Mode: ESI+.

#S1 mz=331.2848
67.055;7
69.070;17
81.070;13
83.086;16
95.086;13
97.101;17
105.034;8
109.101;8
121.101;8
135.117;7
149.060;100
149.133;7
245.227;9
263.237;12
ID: Likely formula C19H38O4 ([M+H]+, ion C19H39O4+). Retention time: 4.9 min.

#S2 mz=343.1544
60.045;7
81.070;7 C6H9+
88.076;7
93.070;6 C7H9+
97.101;8 C7H13+
105.034;70 C7H5O+
107.086;7 C8H11+
125.096;8 C8H13O+
147.117;5 C11H15+
163.076;100 C10H11O2+
164.079;12
203.128;6
275.201;8
277.180;7
ID: Tentatively Di(propylene glycol) dibenzoate, CC(COCC(C)OC(=O)c1ccccc1)OC(=O)c1ccccc1 or a related isomer (C20H22O5, [M+H]+). This scan alone may not settle the call. Confidence 0.61. Retention time: 5.0 min.
Structure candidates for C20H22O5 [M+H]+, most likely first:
- Di(propylene glycol) dibenzoate, CC(COCC(C)OC(=O)c1ccccc1)OC(=O)c1ccccc1: 0.28
- 2-(2-benzoyloxypropoxy)propyl benzoate, CC(COC(=O)c1ccccc1)OCC(C)OC(=O)c1ccccc1: 0.17
- 3-(3-benzoyloxypropoxy)propyl benzoate, O=C(OCCCOCCCOC(=O)c1ccccc1)c1ccccc1: 0.06
- other: 0.49

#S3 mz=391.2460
57.070;7 C4H9+
71.086;5 C5H11+
149.024;37 C8H5O3+
150.027;2
167.034;3 C8H7O4+
308.197;2
391.246;100 C21H36NaO5+ precursor
ID: Likely formula C21H36O5 ([M+Na]+, ion C21H36NaO5+). This scan alone may not settle the call. Confidence 0.88. Retention time: 5.0 min.

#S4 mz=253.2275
69.070;7 C5H9+
81.070;9 C6H9+
95.086;12 C7H11+
109.101;13 C8H13+
113.071;6 C5H9N2O+
121.101;5 C9H13+
123.117;7 C9H15+
154.159;8 C10H20N+ loss of C5H9NO
155.118;10 C8H15N2O+ loss of C7H14
179.143;6 C12H19O+ loss of C3H10N2
193.195;6 C14H25+ loss of CH4N2O
210.222;35 C14H28N+ loss of HNCO
221.154;8
253.228;100 C15H29N2O+ precursor
ID: Tentative composition C15H29N2O+. This scan alone may not settle the call. Confidence 0.86. Retention time: 5.0 min.

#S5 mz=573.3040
57.070;15 C4H9+
71.086;10 C5H11+
81.070;8 C6H9+
83.086;5 C6H11+
85.101;9 C6H13+
95.086;10 C7H11+
98.984;11 H4O4P+
109.101;7 C8H13+
155.011;35 C3H8O5P+
313.274;100 C19H37O3+
314.278;21
ID: Likely the lipid LPI 16:0 (C25H49O12P, [M+H]+). Confidence 0.78. Retention time: 5.0 min.

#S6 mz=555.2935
57.070;18 C4H9+
67.055;6 C5H7+
71.086;12 C5H11+
81.070;19 C6H9+
83.086;12 C6H11+
84.081;7
85.101;8 C6H13+
89.060;7 C4H9O2+
95.086;13 C7H11+
98.984;18 H4O4P+
109.101;7 C8H13+
155.011;100 C3H8O5P+
313.274;58 C19H37O3+
314.278;10
ID: Tentatively the lipid LPI 16:0 (C25H49O12P, [M+H-H2O]+). Confidence 0.51. Retention time: 5.0 min.

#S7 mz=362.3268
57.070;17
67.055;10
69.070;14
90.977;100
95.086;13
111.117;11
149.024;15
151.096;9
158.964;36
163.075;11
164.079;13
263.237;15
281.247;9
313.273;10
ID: Composition C20H44NO4+; not identified further. This scan alone may not settle the call. Some main peaks are unassigned, so the spectrum may be mixed. Retention time: 5.0 min.

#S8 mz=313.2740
55.055;36 C4H7+
67.055;36 C5H7+
69.070;90 C5H9+
81.070;66 C6H9+
83.086;82 C6H11+
95.086;67 C7H11+
97.101;80 C7H13+
109.101;47 C8H13+
111.117;29 C8H15+
121.101;39 C9H13+
135.117;33 C10H15+
149.060;100
149.133;33 C11H17+
263.237;29 C18H31O+ loss of CH6O2
ID: Composition C19H37O3+; not identified further. May be an in-source fragment. Confidence 1.00. Retention time: 5.0 min.

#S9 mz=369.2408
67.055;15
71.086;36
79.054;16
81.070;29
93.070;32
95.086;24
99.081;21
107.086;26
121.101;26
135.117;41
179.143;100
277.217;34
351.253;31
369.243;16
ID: Fragments with one fitting formula: 135.117 C10H15+, 121.101 C9H13+, 107.086 C8H11+, 99.081 C6H11O+, 95.086 C7H11+, 93.070 C7H9+, 81.070 C6H9+, 79.054 C6H7+, 71.086 C5H11+, 67.055 C5H7+. Ranked ion formulas (unconfirmed): C22H34NaO3+ (91% of fragment height). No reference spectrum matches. Retention time: 5.0 min.

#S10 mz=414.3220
71.086;23 C5H11+
79.054;16 C6H7+
81.070;21 C6H9+
95.086;23 C7H11+
107.086;12 C8H11+
119.086;75 C9H11+
121.101;13 C9H13+
133.101;17 C10H13+
135.117;26 C10H15+
161.133;13 C12H17+
179.143;64 C12H19O+
277.217;41
351.253;100 C21H35O4+ loss of C2H9NO
352.257;23
ID: Likely formula C23H40O5 ([M+NH4]+, ion C23H44NO5+). Confidence 0.86. Retention time: 5.0 min.

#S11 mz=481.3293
57.070;18 C4H9+
71.086;20 C5H11+
81.070;17 C6H9+
95.086;29 C7H11+
104.107;17
109.101;22 C8H13+
184.073;14 C9H12O4+•
211.206;13 C14H27O+
285.243;86 C17H33O3+
308.295;94
309.299;35
411.326;25 C28H43O2+ loss of CH3NaO2
429.337;22 C28H45O3+ loss of CHNaO
481.329;100 C29H46NaO4+ precursor
ID: Tentative composition C29H46NaO4+. This ion alone may not settle the call. Confidence 0.52. Retention time: 5.0 min.

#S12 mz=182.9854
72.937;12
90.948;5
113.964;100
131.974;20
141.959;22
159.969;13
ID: Reads as inorganic or metal-containing ion. Confidence 0.80. Retention time: 5.0 min.

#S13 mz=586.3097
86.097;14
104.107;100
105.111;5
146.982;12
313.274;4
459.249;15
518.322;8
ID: Fragments with one fitting formula: 104.107 C5H14NO+, 86.097 C5H12N+. Often a marker: 104.107 (choline); isomers are possible. No formula scored well. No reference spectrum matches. Retention time: 5.1 min.

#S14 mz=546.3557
60.081;7 C3H10N+
86.097;26 C5H12N+
104.107;99 C5H14NO+
105.111;4
125.000;7 C2H6O4P+
146.982;5
151.076;5 C9H11O2+
184.074;100 C5H15NO4P+
185.077;5
ID: Tentatively the lipid LPC 20:3 (C28H52NO7P, [M+H]+). Confidence 0.70. Retention time: 5.1 min.

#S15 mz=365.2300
67.055;4 C5H7+
69.070;7 C5H9+
81.070;8 C6H9+
90.977;12
95.086;13 C7H11+
109.102;6 C8H13+
121.101;5 C9H13+
124.047;4
133.076;4
189.077;4
239.126;7 C11H20NaO4+
250.238;4
262.848;4
365.230;100 C19H34NaO5+ precursor
ID: Tentative composition C19H34NaO5+. This scan alone may not settle the call. Confidence 0.74. Retention time: 5.1 min.

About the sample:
Sample origin: Mus musculus
Mass spectrometer: Q Exactive
Study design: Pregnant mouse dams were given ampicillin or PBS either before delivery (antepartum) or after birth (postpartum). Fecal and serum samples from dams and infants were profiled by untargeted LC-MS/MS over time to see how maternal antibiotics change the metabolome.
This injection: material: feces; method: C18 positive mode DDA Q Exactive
Title: Maternal Infant Mouse Antibiotics
Tags: antibiotics, milk
